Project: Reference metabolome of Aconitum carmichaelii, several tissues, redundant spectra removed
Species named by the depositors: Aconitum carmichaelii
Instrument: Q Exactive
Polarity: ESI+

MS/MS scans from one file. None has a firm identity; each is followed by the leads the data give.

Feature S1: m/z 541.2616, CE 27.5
strong (>30%): 541.2603 [C25H42NaO11+ precursor]
weak (<5%): 379.2087 [C19H32NaO6+] 420.2753 402.2618 105.0337 [C7H5O+] 259.0782 [C9H16NaO7+] 67.0549 [C5H7+] 91.0547 [C7H7+] 203.0525 [C6H12NaO6+] 523.2511 [C25H40NaO10+ (H2O lost)] 93.0704 [C7H9+] 105.0702 [C8H9+] 370.2365 [C20H34O6+•] 58.0659 106.0372 509.2769 71.0495 [C4H7O+] 79.0546 [C6H7+] 119.0853 [C9H11+] 131.0854 [C10H11+] 305.1723 [C16H26NaO4+] 81.0706 [C6H9+] 95.0494 [C6H7O+] 95.0861 [C7H11+] 107.0855 [C8H11+] 388.2476
Annotation: Tentative composition C25H42NaO11+. Estimated probability 0.80.

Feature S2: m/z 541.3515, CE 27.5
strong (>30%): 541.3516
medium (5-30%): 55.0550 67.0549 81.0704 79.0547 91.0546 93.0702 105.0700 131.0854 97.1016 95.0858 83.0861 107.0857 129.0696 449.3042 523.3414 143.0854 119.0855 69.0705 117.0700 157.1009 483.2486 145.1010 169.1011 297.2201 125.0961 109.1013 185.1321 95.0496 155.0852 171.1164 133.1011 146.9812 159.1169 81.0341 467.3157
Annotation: Precursor loses H2O to 523.3414. By mass alone: 171.1164 C13H15+, 169.1011 C13H13+, 159.1169 C12H15+, 157.1009 C12H13+, 155.0852 C12H11+, 145.1010 C11H13+, 143.0854 C11H11+, 133.1011 C10H13+, 131.0854 C10H11+, 129.0696 C10H9+, 125.0961 C8H13O+, 119.0855 C9H11+, 117.0700 C9H9+, 109.1013 C8H13+, 107.0857 C8H11+, 105.0700 C8H9+, 97.1016 C7H13+, 95.0858 C7H11+, 95.0496 C6H7O+, 93.0702 C7H9+, 91.0546 C7H7+, 83.0861 C6H11+, 81.0704 C6H9+, 81.0341 C5H5O+, 79.0547 C6H7+, 69.0705 C5H9+, 67.0549 C5H7+, 55.0550 C4H7+. Possible markers: 91.0546 (benzyl or tropylium). Tentative formulas, best first: C25H53N2O8S+ (100% of fragment height).

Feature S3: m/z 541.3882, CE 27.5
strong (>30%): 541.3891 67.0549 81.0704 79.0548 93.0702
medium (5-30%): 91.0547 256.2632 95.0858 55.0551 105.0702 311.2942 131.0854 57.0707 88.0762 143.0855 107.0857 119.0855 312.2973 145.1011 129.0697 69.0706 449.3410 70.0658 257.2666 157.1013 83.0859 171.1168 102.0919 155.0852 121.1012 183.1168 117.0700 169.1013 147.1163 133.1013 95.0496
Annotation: By mass alone: 171.1168 C13H15+, 169.1013 C13H13+, 157.1013 C12H13+, 155.0852 C12H11+, 147.1163 C11H15+, 145.1011 C11H13+, 143.0855 C11H11+, 133.1013 C10H13+, 131.0854 C10H11+, 129.0697 C10H9+, 121.1012 C9H13+, 119.0855 C9H11+, 117.0700 C9H9+, 107.0857 C8H11+, 105.0702 C8H9+, 102.0919 C5H12NO+, 95.0858 C7H11+, 95.0496 C6H7O+, 93.0702 C7H9+, 91.0547 C7H7+, 88.0762 C4H10NO+, 83.0859 C6H11+, 81.0704 C6H9+, 79.0548 C6H7+, 70.0658 C4H8N+, 69.0706 C5H9+, 67.0549 C5H7+, 57.0707 C4H9+. Possible markers: 91.0547 (benzyl or tropylium), 70.0658 (proline immonium).

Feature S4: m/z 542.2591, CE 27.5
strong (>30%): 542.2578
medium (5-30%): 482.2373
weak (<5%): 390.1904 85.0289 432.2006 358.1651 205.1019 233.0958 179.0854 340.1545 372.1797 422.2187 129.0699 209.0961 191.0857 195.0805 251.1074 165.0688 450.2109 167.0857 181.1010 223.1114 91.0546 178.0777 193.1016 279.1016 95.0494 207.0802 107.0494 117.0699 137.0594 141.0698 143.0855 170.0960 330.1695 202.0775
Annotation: Precursor loses C2H4O2 to 482.2373. By mass alone: 170.0960 C12H12N+, 143.0855 C11H11+, 141.0698 C11H9+, 129.0699 C10H9+, 117.0699 C9H9+, 107.0494 C7H7O+, 95.0494 C6H7O+, 91.0546 C7H7+, 85.0289 C4H5O2+. Possible markers: 91.0546 (benzyl or tropylium).

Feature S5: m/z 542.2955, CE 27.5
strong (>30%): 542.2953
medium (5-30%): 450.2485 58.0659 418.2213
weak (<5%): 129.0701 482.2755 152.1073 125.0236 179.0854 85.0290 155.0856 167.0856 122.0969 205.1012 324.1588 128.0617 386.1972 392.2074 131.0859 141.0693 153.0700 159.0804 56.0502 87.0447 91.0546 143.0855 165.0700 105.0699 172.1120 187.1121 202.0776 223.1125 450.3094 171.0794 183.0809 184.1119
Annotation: Precursor loses C2H4O2 to 482.2755. Tentative formulas, best first: C27H44NO10+ (92% of fragment height). Assuming C27H44NO10+: peaks explained: 482.2755 C25H40NO8+, 450.2485 C24H36NO7+, 392.2074 C21H30NO6+, 223.1125 C16H15O+, 205.1012 C16H13+, 187.1121 C13H15O+, 184.1119 C13H14N+, 183.0809 C13H11O+, 179.0854 C14H11+, 172.1120 C12H14N+, 167.0856 C13H11+, 165.0700 C13H9+, 159.0804 C11H11O+, 155.0856 C12H11+, 153.0700 C12H9+, 152.1073 C9H14NO+, 143.0855 C11H11+, 141.0693 C11H9+, 131.0859 C10H11+, 129.0701 C10H9+, 125.0236 C6H5O3+, 105.0699 C8H9+, 91.0546 C7H7+, 87.0447 C4H7O2+, 85.0290 C4H5O2+.

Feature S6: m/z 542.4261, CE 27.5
strong (>30%): 89.0602 [C4H9O2+] 133.0858 [C6H13O3+] 57.0707 [C4H9+]
medium (5-30%): 71.0862 [C5H11+] 85.1017 [C6H13+] 177.1119 [C8H17O4+] 525.3989 [C27H57O9+ (NH3 lost)] 243.2321 [C15H31O2+] 73.0655 [C4H9O+] 117.0910 [C6H13O2+] 371.2260 87.0446 [C4H7O2+]
weak (<5%): 155.1789 [C11H23+] 199.2054 [C13H27O+] 287.2581 [C17H35O3+] 97.1016 [C7H13+] 99.1174 [C7H15+] 55.0551 107.0703
Annotation: Tentatively CCCCCCCCCCCOCCOCCOCCOCCOCCOCCOCCOCCO or a related isomer (C27H56O9, [M+NH4]+). Estimated probability 0.60.
Chance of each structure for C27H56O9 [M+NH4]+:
CCCCCCCCCCCOCCOCCOCCOCCOCCOCCOCCOCCO 0.60
not listed 0.40

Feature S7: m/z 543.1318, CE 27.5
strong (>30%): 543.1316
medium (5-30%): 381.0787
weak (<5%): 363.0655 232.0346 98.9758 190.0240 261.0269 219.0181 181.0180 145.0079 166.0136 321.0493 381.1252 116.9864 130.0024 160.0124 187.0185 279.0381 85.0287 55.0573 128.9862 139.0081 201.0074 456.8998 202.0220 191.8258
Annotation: Precursor loses C6H10O5 to 381.0787. By mass alone: 85.0287 C4H5O2+.

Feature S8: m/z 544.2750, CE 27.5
strong (>30%): 544.2745 [C26H42NO11+ precursor]
medium (5-30%): 484.2535 [C24H38NO9+ (C2H4O2 lost)]
weak (<5%): 452.2265 434.2171 [C23H32NO7+] 424.2327 [C22H34NO7+] 218.1172 [C13H16NO2+] 420.2014 374.1941 [C18H30O8+•] 402.1907 [C19H30O9+•] 108.0809 [C7H10N+] 207.0804 [C15H11O+] 105.0702 [C8H9+] 193.1015 [C15H13+] 75.0446 [C3H7O2+] 94.0655 [C6H8N+] 129.0697 [C10H9+] 221.0963 [C16H13O+] 179.0853 [C14H11+] 249.0906 [C17H13O2+] 91.0547 [C7H7+] 165.0698 [C13H9+] 167.0858 [C13H11+] 235.0754 [C16H11O2+] 466.2435 [C24H36NO8+ (C2H6O3 lost)] 138.0911 [C8H12NO+] 141.0695 [C11H9+] 146.0964 [C10H12N+] 178.0778 203.0859 [C16H11+] 370.1636 392.2067 [C21H30NO6+] 145.0644 [C10H9O+] 163.0389 [C9H7O3+] 205.1014 [C16H13+] 223.1118 [C16H15O+] 237.0911 [C16H13O2+]
Annotation: Tentative composition C26H42NO11+. Estimated probability 0.73.

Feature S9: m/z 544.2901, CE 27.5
strong (>30%): 544.2900 [C30H42NO8+ precursor]
medium (5-30%): 105.0338 [C7H5O+] 58.0659 [C3H8N+] 508.2696 [C30H38NO6+ (2 H2O lost)]
weak (<5%): 95.0496 [C6H7O+] 526.2791 [C30H40NO7+ (H2O lost)] 436.2115 [C23H32O8+•] 108.0811 [C7H10N+] 91.0547 [C7H7+] 494.2514 129.0698 [C10H9+] 512.2655 [C29H38NO7+ (CH4O lost)] 476.2413 56.0503 [C3H6N+] 122.0967 [C8H12N+] 84.0813 [C5H10N+] 152.1067 [C9H14NO+] 155.0853 [C12H11+] 79.0548 [C6H7+] 143.0857 [C11H11+] 77.0391 [C6H5+] 117.0699 [C9H9+] 141.0697 [C11H9+] 179.0859 [C14H11+] 184.1122 72.0815 105.0701 172.1127 462.2275 480.2393 71.0499 96.0813 107.0495 178.0777 181.1014 193.1015
Annotation: Likely formula C30H41NO8 ([M+H]+, ion C30H42NO8+). Estimated probability 0.71.
Chance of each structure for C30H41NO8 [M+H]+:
CCN1CC2(COC(=O)c3ccccc3)CCC(O)C34C5CC6C(OC)CC(OC)(C5C6O)C(O)(C(O)C23)C14 0.15
CCN1CC2(CO)CCC(O)C34C5CC6C(OC)CC(O)(C5C6OC(=O)c5ccccc5)C(O)(C(OC)C23)C14 0.06
CCN1CC2(C)CCC(O)C34C5C(O)C6C(OC)CC(O)(C5C6OC(=O)c5ccccc5)C(O)(C(OC)C23)C14 0.05
not listed 0.74

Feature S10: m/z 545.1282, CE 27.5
strong (>30%): 97.0288 [C5H5O2+]
medium (5-30%): 139.0387 [C7H7O3+] 287.0545 [C15H11O6+] 69.0342 [C4H5O+] 157.0496 [C7H9O4+] 365.0654 [C20H13O7+] 442.2589 383.0757 [C20H15O8+] 299.0552 [C16H11O6+] 545.1243 [C26H25O13+ precursor] 340.1900
weak (<5%): 121.0284 [C7H5O2+] 443.2624 57.0707 [C4H9+] 485.1088 [C24H21O11+ (C2H4O2 lost)] 174.0906
Annotation: Likely formula C26H24O13 ([M+H]+, ion C26H25O13+). Estimated probability 0.87.

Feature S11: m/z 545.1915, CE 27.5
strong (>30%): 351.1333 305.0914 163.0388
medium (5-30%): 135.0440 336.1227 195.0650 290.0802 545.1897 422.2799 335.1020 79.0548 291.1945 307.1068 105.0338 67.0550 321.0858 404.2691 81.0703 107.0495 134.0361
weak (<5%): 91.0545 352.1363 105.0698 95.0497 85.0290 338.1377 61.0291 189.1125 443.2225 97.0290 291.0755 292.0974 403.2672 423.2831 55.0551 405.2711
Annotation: By mass alone: 107.0495 C7H7O+, 81.0703 C6H9+, 79.0548 C6H7+, 67.0550 C5H7+. Tentative formulas, best first: C30H29N2O8+ (90% of fragment height).

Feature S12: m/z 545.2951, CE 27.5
strong (>30%): 291.1948 [C18H27O3+] 81.0704 [C6H9+] 365.2312 [C21H33O5+] 109.0650 [C7H9O+] 79.0547 [C6H7+]
medium (5-30%): 67.0549 [C5H7+] 273.1839 91.0548 [C7H7+] 119.0856 [C9H11+] 95.0496 [C6H7O+] 95.0859 [C7H11+] 111.0443 [C6H7O2+] 83.0497 [C5H7O+] 93.0703 [C7H9+] 121.1012 [C9H13+] 145.1014 [C11H13+] 105.0701 [C8H9+] 55.0550 [C4H7+] 147.0805 [C10H11O+] 163.1115 [C11H15O+] 249.1487 [C15H21O3+] 107.0860 [C8H11+] 131.0855 [C10H11+] 105.0337 [C7H5O+] 305.0934 351.1324 69.0706 [C5H9+] 125.0960 [C8H13O+] 70.0404 85.0290 [C4H5O2+] 161.0963 [C11H13O+] 97.0282 [C5H5O2+] 109.1014 [C8H13+] 55.0186 [C3H3O+] 121.0646 [C8H9O+] 107.0496 [C7H7O+]
Annotation: Tentatively the lipid MGMG 18:4;O2 (C27H44O11, [M+H]+). Estimated probability 0.53.

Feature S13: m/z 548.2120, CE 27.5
strong (>30%): 340.1538 [C20H22NO4+] 309.1105 341.1371 [C20H21O5+] 309.1370 [C19H19NO3+•] 310.1176
medium (5-30%): 368.1487 [C21H22NO5+] 277.0854 [C18H13O3+] 278.0933 [C18H14O3+•] 85.0289 [C4H5O2+] 295.0959 [C18H15O4+] 294.1163 235.0748 [C16H11O2+] 266.0938 [C17H14O3+•] 263.0695 [C17H11O3+] 386.1594 [C21H24NO6+] 250.1001 [C17H14O2+•] 251.0699 [C16H11O3+] 294.0817 [C10H16NO9+] 235.0987 [C16H13NO+•] 281.1168 [C18H17O3+] 249.0911 [C17H13O2+] 354.1330 [C20H20NO5+] 267.1020 [C17H15O3+] 69.0341 [C4H5O+] 234.0672 279.0972 326.1138 72.0450 [C3H6NO+] 97.0286 [C5H5O2+] 311.0917 [C18H15O5+] 279.0637 293.0802 [C18H13O4+]
weak (<5%): 207.0801 [C15H11O+] 223.0750 [C15H11O2+] 263.0938 266.1176 [C17H16NO2+]
Annotation: Tentative composition C27H34NO11+. Estimated probability 0.84.

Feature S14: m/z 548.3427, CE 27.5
strong (>30%): 351.2524 [C21H35O4+] 93.0702 [C7H9+] 81.0704 [C6H9+] 79.0548 [C6H7+] 67.0549 [C5H7+] 91.0548 [C7H7+] 95.0859 [C7H11+] 107.0857 [C8H11+] 259.2054 [C18H27O+] 119.0855 [C9H11+] 105.0702 [C8H9+] 277.2163 [C18H29O2+] 147.1168 [C11H15+] 121.1011 [C9H13+]
medium (5-30%): 135.1165 [C10H15+] 133.1009 [C10H13+] 145.1012 [C11H13+] 131.0854 [C10H11+] 109.1015 [C8H13+] 55.0550 [C4H7+] 159.1167 [C12H15+] 69.0706 [C5H9+] 95.0497 [C6H7O+] 57.0342 [C3H5O+] 117.0700 [C9H9+] 149.1324 [C11H17+] 241.1949 [C18H25+] 187.1482 [C14H19+] 161.1322 [C12H17+] 157.1011 [C12H13+] 83.0861 [C6H11+] 333.2432 81.0340 [C5H5O+] 185.1322 [C14H17+] 201.1630 [C15H21+] 173.1325 [C13H17+]
Annotation: Tentatively the lipid MGMG 18:3;O (C27H46O10, [M+NH4]+). Estimated probability 0.55.

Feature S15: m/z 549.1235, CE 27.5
strong (>30%): 352.0811 109.0286 [C6H5O2+] 127.0390 [C6H7O3+] 303.0493 [C15H11O7+] 97.0288 [C5H5O2+]
medium (5-30%): 306.0754 85.0290 [C4H5O2+] 69.0342 [C4H5O+] 81.0340 [C5H5O+] 187.0598 [C8H11O5+] 263.0700 [C17H11O3+] 309.0750 [C18H13O5+] 324.0861 105.0337 [C7H5O+] 278.0808 334.0706 99.0444 [C5H7O2+] 291.0643 [C18H11O4+] 235.0748 [C16H11O2+] 145.0493 [C6H9O4+] 310.0717 169.0496 [C8H9O4+] 139.0392 [C7H7O3+]
weak (<5%): 166.0500 307.0839 137.0599 [C8H9O2+] 287.0543 [C15H11O6+] 71.0498 [C4H7O+] 81.0705 [C6H9+] 93.0705 [C7H9+] 105.0705 [C8H9+] 179.0859 [C14H11+] 91.0548 [C7H7+] 229.0709 [C10H13O6+] 95.0495 95.0861
Annotation: Tentative composition C25H25O14+. Estimated probability 0.84.
Chance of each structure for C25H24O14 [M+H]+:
Quercetin 3-(3'',6''-diacetylgalactoside), CC(=O)OCC1OC(Oc2c(-c3ccc(O)c(O)c3)oc3cc(O)cc(O)c3c2=O)C(O)C(OC(C)=O)C1O 0.14
CC(=O)OC1C(CO)OC(Oc2c(O)cc(O)c3c(=O)c(O)c(-c4ccc(O)cc4)oc23)C(OC(C)=O)C1O 0.12
CC(=O)OC1C(Oc2c(O)cc(O)c3c(=O)c(O)c(-c4ccc(O)cc4)oc23)OC(C(O)CO)C1OC(C)=O 0.04
not listed 0.70
